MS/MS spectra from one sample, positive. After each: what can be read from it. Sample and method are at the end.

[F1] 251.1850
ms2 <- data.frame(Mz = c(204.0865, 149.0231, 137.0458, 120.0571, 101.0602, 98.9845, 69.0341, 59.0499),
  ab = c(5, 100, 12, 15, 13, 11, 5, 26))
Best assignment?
Fragments with one fitting formula: 137.0458 C5H5N4O+. Observed at 2.5 min.

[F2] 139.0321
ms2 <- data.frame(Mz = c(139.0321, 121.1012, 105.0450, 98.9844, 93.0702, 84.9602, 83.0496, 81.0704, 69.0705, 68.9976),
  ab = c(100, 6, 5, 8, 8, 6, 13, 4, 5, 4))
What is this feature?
Losses from the precursor: H2S to 105.0450. Fragments with one fitting formula: 105.0450 C6H5N2+. Observed at 2.5 min.

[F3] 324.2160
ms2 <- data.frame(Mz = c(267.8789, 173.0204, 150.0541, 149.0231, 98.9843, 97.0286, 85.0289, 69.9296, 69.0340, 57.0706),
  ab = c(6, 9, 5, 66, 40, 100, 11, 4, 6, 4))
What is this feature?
Tentatively Dipentyl phthalate, CCCCCOC(=O)c1ccccc1C(=O)OCCCCC or a related isomer (C18H26O4, [M+NH4]+). Likely class: Benzene and substituted derivatives. Observed at 2.5 min.
Peaks: 150.0541: C8H8NO2+ | 149.0231: C8H5O3+ | 97.0286: C5H5O2+ | 85.0289: C4H5O2+ | 69.0340: C4H5O+ | 57.0706: C4H9+
Possible structures for C18H26O4 [M+NH4]+ (probability): Dipentyl phthalate, CCCCCOC(=O)c1ccccc1C(=O)OCCCCC (0.37) | Monoisodecyl phthalate, CC(C)CCCCCCCOC(=O)c1ccccc1C(=O)O (0.04) | 2-O-heptyl 1-O-propyl benzene-1,2-dicarboxylate, CCCCCCCOC(=O)c1ccccc1C(=O)OCCC (0.04) | none of these (0.55)

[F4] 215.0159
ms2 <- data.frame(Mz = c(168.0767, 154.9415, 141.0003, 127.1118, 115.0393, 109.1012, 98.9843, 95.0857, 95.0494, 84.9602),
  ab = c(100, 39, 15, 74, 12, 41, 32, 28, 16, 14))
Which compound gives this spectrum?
Composition C6H8NaO7+; not identified further. Another ion of the same compound would help confirm this. Observed at 2.5 min.

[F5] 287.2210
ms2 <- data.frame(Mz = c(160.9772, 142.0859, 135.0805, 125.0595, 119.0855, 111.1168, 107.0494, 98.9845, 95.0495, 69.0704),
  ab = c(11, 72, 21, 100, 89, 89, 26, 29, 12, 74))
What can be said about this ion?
Likely 2,2,4-Trimethyl-1,3-pentadienol diisobutyrate, CC(C)C(=O)OCC(C)(C)C(OC(=O)C(C)C)C(C)C (C16H30O4, [M+H]+). Likely class: Carboxylic acids and derivatives. Observed at 2.5 min.
Peaks: 135.0805: C9H11O+ | 125.0595: C7H9O2+ | 119.0855: C9H11+ | 111.1168: C8H15+ | 107.0494: C7H7O+ | 95.0495: C6H7O+ | 69.0704: C5H9+
Possible structures for C16H30O4 [M+H]+ (probability): 2,2,4-Trimethyl-1,3-pentadienol diisobutyrate, CC(C)C(=O)OCC(C)(C)C(OC(=O)C(C)C)C(C)C (0.71) | none of these (0.29)

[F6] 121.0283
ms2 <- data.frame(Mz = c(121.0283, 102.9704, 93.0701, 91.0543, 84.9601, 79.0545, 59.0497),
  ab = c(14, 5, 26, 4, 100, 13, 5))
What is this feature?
Ion formula probably C7H5O2+. A better scan would help confirm this. Much of the strong signal is not assigned to this ion. Observed at 2.5 min.

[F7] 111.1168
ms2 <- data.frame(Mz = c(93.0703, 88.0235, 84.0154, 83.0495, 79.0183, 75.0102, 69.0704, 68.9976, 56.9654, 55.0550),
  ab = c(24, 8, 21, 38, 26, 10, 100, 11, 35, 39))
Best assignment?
Ion formula probably C8H15+. Observed at 2.5 min.

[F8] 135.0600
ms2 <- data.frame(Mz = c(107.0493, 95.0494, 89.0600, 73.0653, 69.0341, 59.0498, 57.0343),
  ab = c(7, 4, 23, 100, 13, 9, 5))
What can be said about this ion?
Fragments with one fitting formula: 73.0653 C4H9O+, 59.0498 C3H7O+. Observed at 2.5 min.

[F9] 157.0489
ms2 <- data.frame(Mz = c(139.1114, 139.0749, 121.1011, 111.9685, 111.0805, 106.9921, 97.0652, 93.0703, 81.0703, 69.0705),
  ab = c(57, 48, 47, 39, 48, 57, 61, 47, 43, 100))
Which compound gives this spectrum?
Fragments with one fitting formula: 97.0652 C6H9O+, 81.0703 C6H9+, 69.0705 C5H9+. Observed at 2.5 min.

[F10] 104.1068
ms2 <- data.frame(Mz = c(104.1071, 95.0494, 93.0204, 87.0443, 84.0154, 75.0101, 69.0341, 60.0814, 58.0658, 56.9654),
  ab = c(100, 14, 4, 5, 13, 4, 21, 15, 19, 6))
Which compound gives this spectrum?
Composition C5H14NO+; not identified further. Possibly formed in the source. Observed at 2.5 min.

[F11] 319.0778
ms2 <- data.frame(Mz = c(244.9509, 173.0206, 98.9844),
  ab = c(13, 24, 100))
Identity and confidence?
Ion formula probably C9H20O10P+. Another ion of the same compound would help confirm this. Observed at 2.5 min.
Peaks: 173.0206: C3H10O6P+ | 98.9844: H4O4P+

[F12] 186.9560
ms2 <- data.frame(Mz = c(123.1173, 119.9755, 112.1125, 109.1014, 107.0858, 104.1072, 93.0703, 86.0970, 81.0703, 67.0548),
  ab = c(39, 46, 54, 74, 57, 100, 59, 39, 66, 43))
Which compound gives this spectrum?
Likely inorganic or metal-containing ion. A better scan would help confirm this. Observed at 2.5 min.

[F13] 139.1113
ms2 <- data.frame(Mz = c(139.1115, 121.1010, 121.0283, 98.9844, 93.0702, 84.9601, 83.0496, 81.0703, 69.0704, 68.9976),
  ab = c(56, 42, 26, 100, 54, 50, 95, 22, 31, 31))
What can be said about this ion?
C9H15O+; most likely C9H14O as [M+H]+. No structure assigned. Observed at 2.5 min.
Peaks: 139.1115: C9H15O+ (precursor) | 121.1010: C9H13+ loss of H2O | 93.0702: C7H9+ loss of C2H6O | 83.0496: C5H7O+ loss of C4H8 | 81.0703: C6H9+ loss of C3H6O | 69.0704: C5H9+ loss of C4H6O
Possible structures for C9H14O [M+H]+ (probability): Isophorone, CC1=CC(=O)CC(C)(C)C1 (0.04) | 7-methylocta-1,6-dien-3-one, C=CC(=O)CCC=C(C)C (0.04) | Trans,cis-2,6-Nonadienal, CCC=CCCC=CC=O (0.03) | none of these (0.89)

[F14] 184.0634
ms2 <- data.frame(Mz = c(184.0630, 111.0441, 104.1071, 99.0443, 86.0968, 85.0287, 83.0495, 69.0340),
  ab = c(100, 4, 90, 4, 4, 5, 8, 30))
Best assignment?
Tentatively choline sulfate, C[N+](C)(C)CCOS(=O)(=O)[O-] (C5H13NO4S, [M+H]+). Observed at 2.6 min.
Peaks: 184.0630: C5H14NO4S+ (precursor) | 104.1071: C5H14NO+ loss of SO3 | 99.0443: C5H7O2+ loss of H7NO2S | 86.0968: C5H12N+ loss of H2O4S | 85.0287: C4H5O2+ loss of CH9NO2S | 83.0495: C5H7O+ | 69.0340: C4H5O+
Possible structures for C5H13NO4S [M+H]+ (probability): choline sulfate, C[N+](C)(C)CCOS(=O)(=O)[O-] (0.66) | none of these (0.34)

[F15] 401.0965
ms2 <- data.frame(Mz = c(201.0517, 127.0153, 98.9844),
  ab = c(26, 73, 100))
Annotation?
Ion formula probably C10H27O12P2+. Observed at 2.6 min.
Peaks: 201.0517: C5H14O6P+ | 127.0153: C2H8O4P+ | 98.9844: H4O4P+
Possible structures for C5H13O6P [2M+H]+ (probability): 2,3-dihydroxypropyl ethyl hydrogen phosphate, CCOP(=O)(O)OCC(O)CO (0.30) | 1,3-dihydroxypropan-2-yl ethyl hydrogen phosphate, CCOP(=O)(O)OC(CO)CO (0.19) | none of these (0.51)

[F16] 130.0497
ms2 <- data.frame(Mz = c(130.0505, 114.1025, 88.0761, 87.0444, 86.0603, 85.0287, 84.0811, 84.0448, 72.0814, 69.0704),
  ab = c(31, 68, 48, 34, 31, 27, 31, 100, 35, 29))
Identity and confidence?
C5H8NO3+; most likely C5H7NO3 as [M+H]+. No structure assigned. Observed at 2.6 min.

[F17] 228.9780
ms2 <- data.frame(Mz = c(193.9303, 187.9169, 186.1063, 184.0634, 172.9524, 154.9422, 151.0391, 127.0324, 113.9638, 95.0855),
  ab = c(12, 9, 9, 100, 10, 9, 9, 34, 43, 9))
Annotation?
Not annotated. Observed at 2.6 min.

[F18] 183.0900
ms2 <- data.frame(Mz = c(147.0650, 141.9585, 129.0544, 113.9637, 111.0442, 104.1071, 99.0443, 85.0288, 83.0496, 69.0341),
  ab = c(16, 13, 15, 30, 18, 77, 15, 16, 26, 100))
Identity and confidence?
Fragments with one fitting formula: 129.0544 C6H9O3+, 111.0442 C6H7O2+, 104.1071 C5H14NO+. Commonly read as 104.1071 (choline), though other structures fit. Observed at 2.6 min.

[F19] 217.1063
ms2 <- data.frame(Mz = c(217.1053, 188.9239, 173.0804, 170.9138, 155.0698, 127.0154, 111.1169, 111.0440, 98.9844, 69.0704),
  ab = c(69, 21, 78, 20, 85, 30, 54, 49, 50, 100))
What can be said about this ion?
Tentative formulas, best first: C10H17O5+ (score 0.90, explains 73%). The first would be C10H16O5 as [M+H]+. Assuming C10H17O5+: main product ions: 173.0804 C8H13O4+, 155.0698 C8H11O3+, 111.1169 C8H15+, 111.0440 C6H7O2+, 69.0704 C5H9+. Observed at 2.6 min.

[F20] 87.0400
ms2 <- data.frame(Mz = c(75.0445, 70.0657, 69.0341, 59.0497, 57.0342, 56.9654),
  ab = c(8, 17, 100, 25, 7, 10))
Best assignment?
No annotation. Observed at 2.6 min.

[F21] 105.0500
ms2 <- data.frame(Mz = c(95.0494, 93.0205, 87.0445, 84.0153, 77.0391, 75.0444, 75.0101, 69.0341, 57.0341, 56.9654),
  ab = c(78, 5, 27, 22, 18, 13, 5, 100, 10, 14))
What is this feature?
No confident match or formula. Observed at 2.7 min.

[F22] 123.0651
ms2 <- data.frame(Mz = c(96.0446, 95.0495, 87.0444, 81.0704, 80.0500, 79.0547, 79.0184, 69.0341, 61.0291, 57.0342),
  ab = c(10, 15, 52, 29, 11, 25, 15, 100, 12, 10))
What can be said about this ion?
Losses from the precursor: 2 H2O to 87.0444, 3 H2O to 69.0341. Tentative formulas, best first: C4H11O4+ (score 0.84, explains 41%). The first would be C4H10O4 as [M+H]+. Assuming C4H11O4+: assigned ions: 87.0444 C4H7O2+, 69.0341 C4H5O+, 61.0291 C2H5O2+, 57.0342 C3H5O+. Observed at 2.7 min.

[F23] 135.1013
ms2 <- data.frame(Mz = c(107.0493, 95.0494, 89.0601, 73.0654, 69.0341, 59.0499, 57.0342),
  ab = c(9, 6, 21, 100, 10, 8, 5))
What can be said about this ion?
Likely 2-(2-Ethoxyethoxy)ethanol, CCOCCOCCO (C6H14O3, [M+H]+). Observed at 2.7 min.
Peaks: 89.0601: C4H9O2+ loss of C2H6O | 73.0654: C4H9O+ (piece *CCOCC) | 69.0341: C4H5O+ loss of C2H10O2 | 59.0499: C3H7O+ loss of C3H8O2 | 57.0342: C3H5O+ loss of C3H10O2
Possible structures for C6H14O3 [M+H]+ (probability): 2-(2-Ethoxyethoxy)ethanol, CCOCCOCCO (0.77) | none of these (0.23)

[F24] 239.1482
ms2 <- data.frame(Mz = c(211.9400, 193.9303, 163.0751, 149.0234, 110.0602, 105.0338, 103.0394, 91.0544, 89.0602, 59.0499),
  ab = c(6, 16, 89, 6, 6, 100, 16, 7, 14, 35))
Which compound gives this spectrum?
Ion formula probably C10H23O6+. This spectrum alone may not be enough to confirm it. Observed at 2.7 min.
Peaks: 105.0338: C7H5O+ | 103.0394: C4H7O3+ | 91.0544: C7H7+ | 89.0602: C4H9O2+ | 59.0499: C3H7O+
Possible structures for C10H22O6 [M+H]+ (probability): pentaethylene glycol, OCCOCCOCCOCCOCCO (0.39) | none of these (0.61)

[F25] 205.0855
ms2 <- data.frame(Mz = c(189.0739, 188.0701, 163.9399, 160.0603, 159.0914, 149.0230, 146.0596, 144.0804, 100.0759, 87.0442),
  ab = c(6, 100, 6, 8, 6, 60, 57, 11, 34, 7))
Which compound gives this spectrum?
Ion formula probably C12H13O3+. A better scan would help confirm this. Much of the strong signal is not assigned to this ion. Observed at 2.7 min.

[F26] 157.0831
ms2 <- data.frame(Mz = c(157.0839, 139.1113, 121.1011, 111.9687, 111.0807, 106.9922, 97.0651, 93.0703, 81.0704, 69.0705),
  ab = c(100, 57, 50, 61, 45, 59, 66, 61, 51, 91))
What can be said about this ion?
Unknown. Observed at 2.7 min.

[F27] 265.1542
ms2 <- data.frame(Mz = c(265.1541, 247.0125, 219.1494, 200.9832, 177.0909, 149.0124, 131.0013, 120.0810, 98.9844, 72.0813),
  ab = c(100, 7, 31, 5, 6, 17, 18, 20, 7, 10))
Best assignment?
Ion formula probably C14H21N2O3+. Observed at 2.7 min.
Peaks: 265.1541: C14H21N2O3+ (precursor) | 219.1494: C13H19N2O+ loss of CH2O2 | 177.0909: C11H13O2+ loss of C3H8N2O | 120.0810: C8H10N+ | 72.0813: C4H10N+
Possible structures for C14H20N2O3 [M+H]+ (probability): Phenylalanylvaline, CC(C)C(NC(=O)C(N)Cc1ccccc1)C(=O)O (0.12) | Valylphenylalanine, CC(C)C(N)C(=O)NC(Cc1ccccc1)C(=O)O (0.07) | CC(C(=O)NC(C(=O)O)C(C)C)c1ccc(N)cc1 (in silico) (0.04) | none of these (0.77)

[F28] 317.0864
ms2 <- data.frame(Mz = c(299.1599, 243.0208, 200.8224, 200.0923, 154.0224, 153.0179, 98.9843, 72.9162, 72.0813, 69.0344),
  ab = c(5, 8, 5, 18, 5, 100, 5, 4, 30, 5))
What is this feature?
Ion formula probably C13H17O9+. Observed at 2.8 min.
Peaks: 153.0179: C7H5O4+ | 69.0344: C4H5O+

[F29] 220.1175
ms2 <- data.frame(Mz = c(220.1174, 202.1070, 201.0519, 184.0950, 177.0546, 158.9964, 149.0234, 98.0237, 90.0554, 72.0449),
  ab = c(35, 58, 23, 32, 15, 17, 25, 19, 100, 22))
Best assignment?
Tentatively pantothenic acid, CC(C)(CO)C(O)C(=O)NCCC(=O)O (C9H17NO5, [M+H]+). Observed at 2.8 min.
Peaks: 220.1174: C9H18NO5+ (precursor) | 202.1070: C9H16NO4+ loss of H2O | 98.0237: C4H4NO2+ | 90.0554: C3H8NO2+ | 72.0449: C3H6NO+
Possible structures for C9H17NO5 [M+H]+ (probability): pantothenic acid, CC(C)(CO)C(O)C(=O)NCCC(=O)O (0.58) | none of these (0.42)

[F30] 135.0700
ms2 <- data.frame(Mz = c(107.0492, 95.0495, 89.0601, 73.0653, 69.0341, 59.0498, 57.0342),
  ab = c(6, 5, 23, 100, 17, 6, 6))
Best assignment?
Fragments with one fitting formula: 95.0495 C6H7O+, 73.0653 C4H9O+, 69.0341 C4H5O+, 59.0498 C3H7O+. Observed at 2.8 min.

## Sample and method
Listed for the study as a whole: Bacteria, Fungi
Acquired on: Q Exactive Plus
Setting: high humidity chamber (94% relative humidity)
Material: building material coupon swab
Project: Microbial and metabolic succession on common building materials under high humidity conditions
Keywords: metabolomics, built environment
